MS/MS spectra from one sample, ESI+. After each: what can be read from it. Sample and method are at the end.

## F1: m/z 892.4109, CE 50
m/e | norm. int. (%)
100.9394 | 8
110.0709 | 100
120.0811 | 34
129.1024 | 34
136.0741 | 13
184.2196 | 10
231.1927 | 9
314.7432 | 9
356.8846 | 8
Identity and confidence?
By mass alone: 129.1024 C6H13N2O+, 120.0811 C8H10N+, 110.0709 C5H8N3+. Commonly read as 120.0811 (phenylalanine immonium), 110.0709 (histidine immonium), though other structures fit. The spectrum may be mixed. Retention time: 835 s.

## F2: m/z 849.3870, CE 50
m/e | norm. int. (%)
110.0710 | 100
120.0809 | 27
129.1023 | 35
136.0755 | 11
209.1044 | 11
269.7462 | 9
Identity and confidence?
By mass alone: 136.0755 C8H10NO+, 129.1023 C6H13N2O+, 120.0809 C8H10N+, 110.0710 C5H8N3+. Commonly read as 120.0809 (phenylalanine immonium), 110.0710 (histidine immonium), though other structures fit. Retention time: 872 s.

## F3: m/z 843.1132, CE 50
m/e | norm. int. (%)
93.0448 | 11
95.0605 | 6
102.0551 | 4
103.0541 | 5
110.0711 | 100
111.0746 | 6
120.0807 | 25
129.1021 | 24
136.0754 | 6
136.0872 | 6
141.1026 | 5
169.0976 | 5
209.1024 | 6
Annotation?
By mass alone: 141.1026 C7H13N2O+, 136.0872 C7H10N3+, 136.0754 C8H10NO+, 129.1021 C6H13N2O+, 120.0807 C8H10N+, 110.0711 C5H8N3+, 103.0541 C8H7+, 95.0605 C5H7N2+, 93.0448 C5H5N2+. Commonly read as 120.0807 (phenylalanine immonium), 110.0711 (histidine immonium), though other structures fit. The spectrum may be mixed. Retention time: 869 s.

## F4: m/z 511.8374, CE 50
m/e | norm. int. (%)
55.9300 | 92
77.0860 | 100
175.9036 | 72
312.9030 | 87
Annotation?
Reads as inorganic or metal-containing ion. Retention time: 889 s.

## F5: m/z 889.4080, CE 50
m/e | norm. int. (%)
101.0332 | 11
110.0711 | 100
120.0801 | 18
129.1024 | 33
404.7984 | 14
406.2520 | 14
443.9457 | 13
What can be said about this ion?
By mass alone: 129.1024 C6H13N2O+, 110.0711 C5H8N3+. Commonly read as 110.0711 (histidine immonium), though other structures fit. The spectrum may be mixed. Retention time: 860 s.

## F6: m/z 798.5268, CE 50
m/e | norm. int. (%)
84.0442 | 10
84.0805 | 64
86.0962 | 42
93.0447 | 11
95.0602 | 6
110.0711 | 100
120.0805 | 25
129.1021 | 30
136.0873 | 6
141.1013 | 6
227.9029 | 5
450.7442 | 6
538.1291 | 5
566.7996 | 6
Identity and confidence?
By mass alone: 129.1021 C6H13N2O+, 120.0805 C8H10N+, 110.0711 C5H8N3+, 95.0602 C5H7N2+, 93.0447 C5H5N2+, 86.0962 C5H12N+, 84.0805 C5H10N+, 84.0442 C4H6NO+. Commonly read as 120.0805 (phenylalanine immonium), 110.0711 (histidine immonium), 86.0962 (leucine or isoleucine immonium), though other structures fit. Retention time: 874 s.

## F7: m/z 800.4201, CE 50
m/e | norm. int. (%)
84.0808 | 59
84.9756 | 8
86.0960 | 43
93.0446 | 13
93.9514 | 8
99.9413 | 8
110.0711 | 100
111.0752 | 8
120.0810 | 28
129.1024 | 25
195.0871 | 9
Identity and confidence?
By mass alone: 129.1024 C6H13N2O+, 120.0810 C8H10N+, 110.0711 C5H8N3+, 93.0446 C5H5N2+, 86.0960 C5H12N+, 84.0808 C5H10N+. Commonly read as 120.0810 (phenylalanine immonium), 110.0711 (histidine immonium), 86.0960 (leucine or isoleucine immonium), though other structures fit. Retention time: 872 s.

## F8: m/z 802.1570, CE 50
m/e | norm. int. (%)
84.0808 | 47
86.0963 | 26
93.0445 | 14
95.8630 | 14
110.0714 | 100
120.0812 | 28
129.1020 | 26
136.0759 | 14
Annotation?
By mass alone: 136.0759 C8H10NO+, 129.1020 C6H13N2O+, 110.0714 C5H8N3+, 93.0445 C5H5N2+, 86.0963 C5H12N+, 84.0808 C5H10N+. Commonly read as 110.0714 (histidine immonium), 86.0963 (leucine or isoleucine immonium), 84.0808 (lysine or pipecolate immonium), though other structures fit. The spectrum may be mixed. Retention time: 870 s.

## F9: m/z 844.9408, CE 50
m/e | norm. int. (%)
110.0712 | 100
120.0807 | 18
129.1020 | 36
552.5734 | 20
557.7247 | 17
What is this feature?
By mass alone: 129.1020 C6H13N2O+, 120.0807 C8H10N+, 110.0712 C5H8N3+. Commonly read as 120.0807 (phenylalanine immonium), 110.0712 (histidine immonium), though other structures fit. The spectrum may be mixed. Retention time: 836 s.

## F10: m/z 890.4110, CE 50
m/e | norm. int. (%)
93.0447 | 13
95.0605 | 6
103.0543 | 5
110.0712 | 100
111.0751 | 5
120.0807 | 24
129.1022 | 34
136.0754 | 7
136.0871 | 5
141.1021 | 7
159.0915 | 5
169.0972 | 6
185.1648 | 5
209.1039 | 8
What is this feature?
By mass alone: 169.0972 C8H13N2O2+, 141.1021 C7H13N2O+, 136.0871 C7H10N3+, 136.0754 C8H10NO+, 129.1022 C6H13N2O+, 120.0807 C8H10N+, 110.0712 C5H8N3+, 95.0605 C5H7N2+, 93.0447 C5H5N2+. Commonly read as 120.0807 (phenylalanine immonium), 110.0712 (histidine immonium), though other structures fit. The spectrum may be mixed. Retention time: 845 s.

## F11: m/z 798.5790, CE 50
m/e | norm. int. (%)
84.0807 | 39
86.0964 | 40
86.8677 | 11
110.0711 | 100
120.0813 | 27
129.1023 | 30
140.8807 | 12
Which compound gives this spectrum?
By mass alone: 129.1023 C6H13N2O+, 110.0711 C5H8N3+, 86.0964 C5H12N+, 84.0807 C5H10N+. Commonly read as 110.0711 (histidine immonium), 86.0964 (leucine or isoleucine immonium), 84.0807 (lysine or pipecolate immonium), though other structures fit. Retention time: 840 s.

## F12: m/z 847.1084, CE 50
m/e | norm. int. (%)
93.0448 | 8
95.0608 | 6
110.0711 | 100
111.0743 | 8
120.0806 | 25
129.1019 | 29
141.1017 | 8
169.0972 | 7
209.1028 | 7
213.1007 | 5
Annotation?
By mass alone: 169.0972 C8H13N2O2+, 141.1017 C7H13N2O+, 129.1019 C6H13N2O+, 120.0806 C8H10N+, 110.0711 C5H8N3+, 93.0448 C5H5N2+. Commonly read as 120.0806 (phenylalanine immonium), 110.0711 (histidine immonium), though other structures fit. The spectrum may be mixed. Retention time: 869 s.

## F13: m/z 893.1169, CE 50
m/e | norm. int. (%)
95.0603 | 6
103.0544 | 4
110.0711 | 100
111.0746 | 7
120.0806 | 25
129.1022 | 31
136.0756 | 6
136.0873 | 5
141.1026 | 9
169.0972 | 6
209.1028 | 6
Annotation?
By mass alone: 169.0972 C8H13N2O2+, 141.1026 C7H13N2O+, 136.0756 C8H10NO+, 129.1022 C6H13N2O+, 120.0806 C8H10N+, 110.0711 C5H8N3+, 95.0603 C5H7N2+. Commonly read as 120.0806 (phenylalanine immonium), 110.0711 (histidine immonium), though other structures fit. The spectrum may be mixed. Retention time: 867 s.

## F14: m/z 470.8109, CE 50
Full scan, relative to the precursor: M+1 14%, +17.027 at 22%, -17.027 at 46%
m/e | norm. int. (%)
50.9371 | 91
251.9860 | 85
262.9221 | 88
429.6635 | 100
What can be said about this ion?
Reads as inorganic or metal-containing ion. Retention time: 879 s.

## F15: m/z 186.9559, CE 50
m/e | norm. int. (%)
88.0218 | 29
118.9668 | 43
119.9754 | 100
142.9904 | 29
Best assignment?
Reads as inorganic or metal-containing ion. The spectrum may be mixed. Retention time: 880 s.

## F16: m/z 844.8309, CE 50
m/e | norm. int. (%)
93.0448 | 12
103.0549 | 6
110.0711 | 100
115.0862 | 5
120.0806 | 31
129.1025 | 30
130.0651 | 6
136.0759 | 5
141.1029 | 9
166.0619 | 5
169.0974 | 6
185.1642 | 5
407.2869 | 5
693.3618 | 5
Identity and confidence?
By mass alone: 169.0974 C8H13N2O2+, 136.0759 C8H10NO+, 130.0651 C9H8N+, 129.1025 C6H13N2O+, 120.0806 C8H10N+, 110.0711 C5H8N3+, 93.0448 C5H5N2+. Commonly read as 120.0806 (phenylalanine immonium), 110.0711 (histidine immonium), though other structures fit. The spectrum may be mixed. Retention time: 881 s.

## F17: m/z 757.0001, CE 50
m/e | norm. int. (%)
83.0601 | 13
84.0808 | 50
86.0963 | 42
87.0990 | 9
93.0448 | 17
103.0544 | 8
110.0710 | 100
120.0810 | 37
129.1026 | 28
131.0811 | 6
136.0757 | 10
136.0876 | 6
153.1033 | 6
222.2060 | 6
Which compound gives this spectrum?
By mass alone: 136.0757 C8H10NO+, 131.0811 C5H11N2O2+, 120.0810 C8H10N+, 110.0710 C5H8N3+, 103.0544 C8H7+, 93.0448 C5H5N2+, 86.0963 C5H12N+, 84.0808 C5H10N+, 83.0601 C4H7N2+. Commonly read as 120.0810 (phenylalanine immonium), 110.0710 (histidine immonium), 86.0963 (leucine or isoleucine immonium), though other structures fit. Retention time: 836 s.

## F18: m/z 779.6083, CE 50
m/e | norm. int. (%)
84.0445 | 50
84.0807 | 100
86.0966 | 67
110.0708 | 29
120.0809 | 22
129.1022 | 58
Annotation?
By mass alone: 129.1022 C6H13N2O+, 120.0809 C8H10N+, 110.0708 C5H8N3+, 86.0966 C5H12N+, 84.0807 C5H10N+, 84.0445 C4H6NO+. Commonly read as 120.0809 (phenylalanine immonium), 110.0708 (histidine immonium), 86.0966 (leucine or isoleucine immonium), though other structures fit. The spectrum may be mixed. Retention time: 885 s.

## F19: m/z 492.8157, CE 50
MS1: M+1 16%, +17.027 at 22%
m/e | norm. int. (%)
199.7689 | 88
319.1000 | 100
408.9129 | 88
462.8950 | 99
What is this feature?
Reads as inorganic or metal-containing ion. Retention time: 879 s.

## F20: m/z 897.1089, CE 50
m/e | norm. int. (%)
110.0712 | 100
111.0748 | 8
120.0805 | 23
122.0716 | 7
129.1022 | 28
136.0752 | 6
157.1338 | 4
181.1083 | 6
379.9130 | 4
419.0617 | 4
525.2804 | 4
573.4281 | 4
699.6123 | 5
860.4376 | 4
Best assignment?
By mass alone: 136.0752 C8H10NO+, 129.1022 C6H13N2O+, 122.0716 C6H8N3+, 120.0805 C8H10N+, 110.0712 C5H8N3+. Commonly read as 120.0805 (phenylalanine immonium), 110.0712 (histidine immonium), though other structures fit. Retention time: 858 s.

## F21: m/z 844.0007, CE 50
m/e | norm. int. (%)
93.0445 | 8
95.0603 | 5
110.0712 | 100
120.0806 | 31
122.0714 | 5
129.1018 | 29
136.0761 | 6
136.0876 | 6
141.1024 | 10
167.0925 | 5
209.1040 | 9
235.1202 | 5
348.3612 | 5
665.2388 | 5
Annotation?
By mass alone: 141.1024 C7H13N2O+, 129.1018 C6H13N2O+, 120.0806 C8H10N+, 110.0712 C5H8N3+, 93.0445 C5H5N2+. Commonly read as 120.0806 (phenylalanine immonium), 110.0712 (histidine immonium), though other structures fit. The spectrum may be mixed. Retention time: 855 s.

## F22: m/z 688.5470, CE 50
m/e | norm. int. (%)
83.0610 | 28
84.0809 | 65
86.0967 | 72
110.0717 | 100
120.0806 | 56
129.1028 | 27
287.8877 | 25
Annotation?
By mass alone: 120.0806 C8H10N+, 86.0967 C5H12N+, 84.0809 C5H10N+. Commonly read as 120.0806 (phenylalanine immonium), 86.0967 (leucine or isoleucine immonium), 84.0809 (lysine or pipecolate immonium), though other structures fit. The spectrum may be mixed. Retention time: 863 s.

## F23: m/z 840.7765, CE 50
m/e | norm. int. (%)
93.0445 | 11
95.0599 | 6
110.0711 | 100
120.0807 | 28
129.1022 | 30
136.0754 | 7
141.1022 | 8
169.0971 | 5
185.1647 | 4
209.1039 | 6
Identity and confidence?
By mass alone: 169.0971 C8H13N2O2+, 141.1022 C7H13N2O+, 136.0754 C8H10NO+, 129.1022 C6H13N2O+, 120.0807 C8H10N+, 110.0711 C5H8N3+, 95.0599 C5H7N2+, 93.0445 C5H5N2+. Commonly read as 120.0807 (phenylalanine immonium), 110.0711 (histidine immonium), though other structures fit. The spectrum may be mixed. Retention time: 890 s.

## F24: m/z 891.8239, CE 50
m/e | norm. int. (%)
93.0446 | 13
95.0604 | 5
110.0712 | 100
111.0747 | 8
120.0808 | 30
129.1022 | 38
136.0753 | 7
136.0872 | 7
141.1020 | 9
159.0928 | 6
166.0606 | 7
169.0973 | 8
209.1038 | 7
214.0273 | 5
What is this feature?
By mass alone: 169.0973 C8H13N2O2+, 166.0606 C7H8N3O2+, 141.1020 C7H13N2O+, 136.0872 C7H10N3+, 136.0753 C8H10NO+, 129.1022 C6H13N2O+, 120.0808 C8H10N+, 110.0712 C5H8N3+, 93.0446 C5H5N2+. Commonly read as 120.0808 (phenylalanine immonium), 110.0712 (histidine immonium), though other structures fit. The spectrum may be mixed. Retention time: 854 s.

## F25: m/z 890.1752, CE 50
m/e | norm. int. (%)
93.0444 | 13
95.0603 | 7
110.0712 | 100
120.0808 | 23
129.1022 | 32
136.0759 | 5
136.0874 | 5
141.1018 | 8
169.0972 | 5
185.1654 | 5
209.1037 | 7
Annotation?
By mass alone: 169.0972 C8H13N2O2+, 141.1018 C7H13N2O+, 136.0759 C8H10NO+, 129.1022 C6H13N2O+, 120.0808 C8H10N+, 110.0712 C5H8N3+, 95.0603 C5H7N2+, 93.0444 C5H5N2+. Commonly read as 120.0808 (phenylalanine immonium), 110.0712 (histidine immonium), though other structures fit. Retention time: 870 s.

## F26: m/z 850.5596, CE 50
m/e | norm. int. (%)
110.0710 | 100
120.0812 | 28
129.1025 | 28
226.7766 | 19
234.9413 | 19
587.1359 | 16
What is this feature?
By mass alone: 129.1025 C6H13N2O+, 110.0710 C5H8N3+. Commonly read as 110.0710 (histidine immonium), though other structures fit. Retention time: 832 s.

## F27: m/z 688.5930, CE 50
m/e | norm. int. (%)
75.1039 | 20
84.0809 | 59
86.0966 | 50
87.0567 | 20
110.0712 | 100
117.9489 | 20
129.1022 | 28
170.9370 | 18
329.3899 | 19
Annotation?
By mass alone: 129.1022 C6H13N2O+, 110.0712 C5H8N3+, 86.0966 C5H12N+, 84.0809 C5H10N+. Commonly read as 110.0712 (histidine immonium), 86.0966 (leucine or isoleucine immonium), 84.0809 (lysine or pipecolate immonium), though other structures fit. The spectrum may be mixed. Retention time: 872 s.

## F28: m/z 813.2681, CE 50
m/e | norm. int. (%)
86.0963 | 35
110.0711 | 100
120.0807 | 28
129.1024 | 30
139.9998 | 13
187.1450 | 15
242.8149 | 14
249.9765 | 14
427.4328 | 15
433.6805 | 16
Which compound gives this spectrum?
By mass alone: 129.1024 C6H13N2O+, 120.0807 C8H10N+, 110.0711 C5H8N3+, 86.0963 C5H12N+. Commonly read as 120.0807 (phenylalanine immonium), 110.0711 (histidine immonium), 86.0963 (leucine or isoleucine immonium), though other structures fit. The spectrum may be mixed. Retention time: 857 s.

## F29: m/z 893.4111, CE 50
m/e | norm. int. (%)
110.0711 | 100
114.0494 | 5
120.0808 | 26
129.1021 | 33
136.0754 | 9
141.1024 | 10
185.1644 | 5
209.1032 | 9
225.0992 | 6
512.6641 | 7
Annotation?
By mass alone: 141.1024 C7H13N2O+, 136.0754 C8H10NO+, 129.1021 C6H13N2O+, 120.0808 C8H10N+, 110.0711 C5H8N3+. Commonly read as 120.0808 (phenylalanine immonium), 110.0711 (histidine immonium), though other structures fit. The spectrum may be mixed. Retention time: 843 s.

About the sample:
Sample origin: Homo sapiens (uninfected)
Acquired on: Thermo Orbitrap Exploris 240
Sample: time: 8 h; dose: 41 µM; health: uninfected; material: red blood cells; chromatography: HILIC; Atlantis Premier BEH Z-HILIC (100 x 2.1mm, 1.7um)
Data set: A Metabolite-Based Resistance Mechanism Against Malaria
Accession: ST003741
